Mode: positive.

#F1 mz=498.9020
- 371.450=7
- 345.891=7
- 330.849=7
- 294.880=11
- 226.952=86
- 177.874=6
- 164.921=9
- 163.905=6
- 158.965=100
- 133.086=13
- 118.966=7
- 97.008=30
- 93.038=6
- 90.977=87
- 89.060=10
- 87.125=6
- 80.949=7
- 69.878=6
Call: Reads as salt cluster ion (C7H3O10F6Na6+). (p = 0.96). RT 4.6 min. Collision energy 27.5.

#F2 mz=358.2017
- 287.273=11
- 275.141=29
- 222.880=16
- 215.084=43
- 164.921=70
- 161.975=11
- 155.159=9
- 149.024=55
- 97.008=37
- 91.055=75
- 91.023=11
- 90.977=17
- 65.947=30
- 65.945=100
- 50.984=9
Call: Best ion formula, uncertain: C21H28NO4+. The call may need more than this one scan. Much of the strong signal is not assigned to this ion. RT 4.7 min. Collision energy 27.5.

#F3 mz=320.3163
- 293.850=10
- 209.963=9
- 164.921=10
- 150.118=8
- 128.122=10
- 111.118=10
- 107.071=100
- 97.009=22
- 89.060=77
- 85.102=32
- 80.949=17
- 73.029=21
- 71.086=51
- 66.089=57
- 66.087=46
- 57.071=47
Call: Tentatively 2-(2-tetradecoxyethoxy)ethanol, CCCCCCCCCCCCCCOCCOCCO or a related isomer (C18H38O3, [M+NH4]+). (p = 0.52). RT 4.7 min. Collision energy 27.5.
Assigned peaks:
- 57.071 C4H9+
- 71.086 C5H11+
- 73.029 C3H5O2+
- 85.102 C6H13+
- 107.071 C4H11O3+
- 111.118 C8H15+
Ranked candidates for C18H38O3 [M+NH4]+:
- 2-(2-tetradecoxyethoxy)ethanol, CCCCCCCCCCCCCCOCCOCCO (0.52)
- not listed (0.48)

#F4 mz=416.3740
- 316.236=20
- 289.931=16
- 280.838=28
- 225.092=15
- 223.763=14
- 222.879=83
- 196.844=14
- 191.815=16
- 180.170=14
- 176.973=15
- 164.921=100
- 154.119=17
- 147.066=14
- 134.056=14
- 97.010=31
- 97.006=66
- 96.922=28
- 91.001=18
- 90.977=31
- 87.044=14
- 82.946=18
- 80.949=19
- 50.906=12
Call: Best ion formula, uncertain: C24H50NO4+. This scan alone may not settle the call. Much of the strong signal is not assigned to this ion. RT 4.7 min. Collision energy 27.5.

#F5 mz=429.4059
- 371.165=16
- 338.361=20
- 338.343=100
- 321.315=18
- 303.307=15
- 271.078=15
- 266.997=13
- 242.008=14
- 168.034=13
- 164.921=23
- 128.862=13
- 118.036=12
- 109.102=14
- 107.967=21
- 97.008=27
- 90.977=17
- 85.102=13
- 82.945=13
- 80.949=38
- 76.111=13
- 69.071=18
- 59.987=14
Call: Best ion formula, uncertain: C25H53N2O3+. The spectrum may be mixed. RT 4.7 min. Collision energy 27.5.

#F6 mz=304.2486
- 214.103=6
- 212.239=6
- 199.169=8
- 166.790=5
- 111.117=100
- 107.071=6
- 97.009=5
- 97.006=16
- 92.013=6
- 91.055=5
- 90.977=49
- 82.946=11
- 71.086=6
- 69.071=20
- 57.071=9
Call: Likely 2,2,4-Trimethyl-1,3-pentadienol diisobutyrate, CC(C)C(=O)OCC(C)(C)C(OC(=O)C(C)C)C(C)C (C16H30O4, [M+NH4]+). (p = 0.83). RT 4.7 min. Collision energy 27.5.
Assigned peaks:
- 57.071 C4H9+
- 69.071 C5H9+
- 71.086 C5H11+
- 91.055 C7H7+
- 107.071 C4H11O3+
- 111.117 C8H15+
- 199.169 C12H23O2+
- 212.239 C14H30N+ (loss of C2H4O4)
Ranked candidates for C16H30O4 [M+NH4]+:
- 2,2,4-Trimethyl-1,3-pentadienol diisobutyrate, CC(C)C(=O)OCC(C)(C)C(OC(=O)C(C)C)C(C)C (0.83)
- (3-butanoyloxy-2,2,4-trimethylpentyl) butanoate, CCCC(=O)OCC(C)(C)C(OC(=O)CCC)C(C)C (0.04)
- not listed (0.13)

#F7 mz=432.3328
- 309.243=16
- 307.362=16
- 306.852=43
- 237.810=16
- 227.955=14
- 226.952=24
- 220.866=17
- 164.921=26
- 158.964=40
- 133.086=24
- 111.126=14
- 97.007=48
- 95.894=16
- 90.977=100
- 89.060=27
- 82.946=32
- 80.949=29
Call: Best ion formula, uncertain: C23H46NO6+. The call may need more than this one scan. Much of the strong signal is not assigned to this ion. RT 4.7 min. Collision energy 27.5.

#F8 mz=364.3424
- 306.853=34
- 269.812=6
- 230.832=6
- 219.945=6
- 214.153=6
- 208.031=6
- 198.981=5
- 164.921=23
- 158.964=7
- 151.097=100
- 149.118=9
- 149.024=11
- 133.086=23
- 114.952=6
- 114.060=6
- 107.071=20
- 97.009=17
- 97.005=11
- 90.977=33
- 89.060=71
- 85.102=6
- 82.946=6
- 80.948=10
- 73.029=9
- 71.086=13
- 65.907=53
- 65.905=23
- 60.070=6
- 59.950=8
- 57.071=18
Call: Tentatively 2-[2-(2-tetradecoxyethoxy)ethoxy]ethanol, CCCCCCCCCCCCCCOCCOCCOCCO or a related isomer (C20H42O4, [M+NH4]+). (p = 0.57). RT 4.7 min. Collision energy 27.5.
Assigned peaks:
- 57.071 C4H9+
- 71.086 C5H11+
- 73.029 C3H5O2+
- 85.102 C6H13+
- 107.071 C4H11O3+
- 149.118 C7H17O3+
- 151.097 C6H15O4+
Ranked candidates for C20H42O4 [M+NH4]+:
- 2-[2-(2-tetradecoxyethoxy)ethoxy]ethanol, CCCCCCCCCCCCCCOCCOCCOCCO (0.57)
- not listed (0.43)

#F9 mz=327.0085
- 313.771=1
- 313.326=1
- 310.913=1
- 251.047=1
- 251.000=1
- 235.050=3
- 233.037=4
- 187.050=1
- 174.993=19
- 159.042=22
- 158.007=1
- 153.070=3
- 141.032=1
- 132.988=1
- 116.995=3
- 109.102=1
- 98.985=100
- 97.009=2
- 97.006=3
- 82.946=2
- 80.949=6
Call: Best ion formula, uncertain: C9H19Cl3O4P+. RT 4.8 min. Collision energy 27.5.

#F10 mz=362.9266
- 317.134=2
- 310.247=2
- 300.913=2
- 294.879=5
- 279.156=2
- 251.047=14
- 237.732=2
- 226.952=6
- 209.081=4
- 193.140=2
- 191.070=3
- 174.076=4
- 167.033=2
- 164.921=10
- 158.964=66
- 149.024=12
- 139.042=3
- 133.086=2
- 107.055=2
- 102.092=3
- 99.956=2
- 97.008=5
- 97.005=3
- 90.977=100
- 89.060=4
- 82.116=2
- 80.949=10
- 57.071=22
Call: Reads as salt cluster ion (C5H5O10Na6+). (p = 0.94). RT 4.8 min. Collision energy 27.5.

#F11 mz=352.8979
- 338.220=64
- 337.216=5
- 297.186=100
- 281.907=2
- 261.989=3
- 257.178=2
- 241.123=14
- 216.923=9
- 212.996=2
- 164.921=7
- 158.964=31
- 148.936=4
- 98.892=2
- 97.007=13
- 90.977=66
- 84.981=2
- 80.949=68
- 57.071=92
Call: Likely inorganic or metal-containing ion. This scan alone may not settle the call. (p = 0.78) The spectrum may be mixed. RT 4.8 min. Collision energy 27.5.

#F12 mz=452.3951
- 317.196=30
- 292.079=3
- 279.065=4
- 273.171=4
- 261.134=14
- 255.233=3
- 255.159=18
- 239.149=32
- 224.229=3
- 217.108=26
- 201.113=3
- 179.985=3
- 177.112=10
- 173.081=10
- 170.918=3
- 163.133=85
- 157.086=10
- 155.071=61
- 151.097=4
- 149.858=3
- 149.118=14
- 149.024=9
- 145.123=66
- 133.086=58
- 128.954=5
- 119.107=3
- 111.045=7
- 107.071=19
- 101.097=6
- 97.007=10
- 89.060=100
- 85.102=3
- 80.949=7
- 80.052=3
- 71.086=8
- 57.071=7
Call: C24H54NO6+; most likely C24H50O6 as [M+NH4]+. No structure assigned. (p = 0.79) The spectrum may be mixed. RT 4.8 min. Collision energy 27.5.
Assigned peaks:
- 57.071 C4H9+
- 71.086 C5H11+
- 101.097 C6H13O+
- 107.071 C4H11O3+
- 111.045 C6H7O2+
- 145.123 C8H17O2+
- 149.118 C7H17O3+
- 151.097 C6H15O4+
- 155.071 C8H11O3+
- 157.086 C8H13O3+
- 163.133 C8H19O3+
- 173.081 C8H13O4+
- 239.149 C10H23O6+
Ranked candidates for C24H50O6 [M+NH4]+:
- CCCCCCCCCCCCCCOCCOCCOCCOCCOCCO (0.19)
- CCCCCCCCCCOCCOCCOCCOCCOCCOCCCC (0.09)
- not listed (0.72)

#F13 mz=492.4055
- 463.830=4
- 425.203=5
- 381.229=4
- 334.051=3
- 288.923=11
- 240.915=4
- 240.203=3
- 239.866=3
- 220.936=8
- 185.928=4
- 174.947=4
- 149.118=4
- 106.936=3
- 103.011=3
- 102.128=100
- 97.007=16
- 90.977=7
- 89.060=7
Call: Best ion formula, uncertain: C30H54NO4+. (p = 0.82). RT 4.8 min. Collision energy 27.5.
Assigned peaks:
- 102.128 C6H16N+
- 149.118 C7H17O3+

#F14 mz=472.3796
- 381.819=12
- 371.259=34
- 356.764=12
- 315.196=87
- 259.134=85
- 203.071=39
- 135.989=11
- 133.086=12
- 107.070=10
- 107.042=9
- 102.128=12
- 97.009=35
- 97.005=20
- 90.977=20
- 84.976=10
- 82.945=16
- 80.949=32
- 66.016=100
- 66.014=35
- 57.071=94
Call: Best ion formula, uncertain: C30H50NO3+. (p = 0.55). RT 4.8 min. Collision energy 27.5.
Assigned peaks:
- 57.071 C4H9+
- 102.128 C6H16N+
- 107.070 C4H11O3+
- 203.071 C12H11O3+
- 259.134 C16H19O3+
- 315.196 C20H27O3+
- 371.259 C24H35O3+

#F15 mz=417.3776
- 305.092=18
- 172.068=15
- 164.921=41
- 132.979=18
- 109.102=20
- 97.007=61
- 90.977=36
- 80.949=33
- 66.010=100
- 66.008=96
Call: Best ion formula, uncertain: C24H50NO4+. What was isolated is the M+1 isotope of that ion. RT 4.8 min. Collision energy 27.5.

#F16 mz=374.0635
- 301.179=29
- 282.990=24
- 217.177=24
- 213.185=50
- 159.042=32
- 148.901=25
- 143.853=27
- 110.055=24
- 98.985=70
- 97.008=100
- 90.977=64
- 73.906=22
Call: Likely inorganic or metal-containing ion. This scan alone may not settle the call. (p = 0.78) The spectrum may be mixed. RT 4.8 min. Collision energy 27.5.

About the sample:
Source: Homo sapiens
MS platform: Thermo Q Exactive Orbitrap
Preparation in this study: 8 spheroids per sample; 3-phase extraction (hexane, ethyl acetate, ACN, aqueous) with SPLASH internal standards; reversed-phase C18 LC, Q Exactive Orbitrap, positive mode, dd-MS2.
Run details: strain: TERT-hWA; extract: hexane phase; method: hexane phase; reversed phase C18; positive mode; treatment: adipogenic differentiation cocktail; material: Adipocyte spheroids; time: day 6
Project: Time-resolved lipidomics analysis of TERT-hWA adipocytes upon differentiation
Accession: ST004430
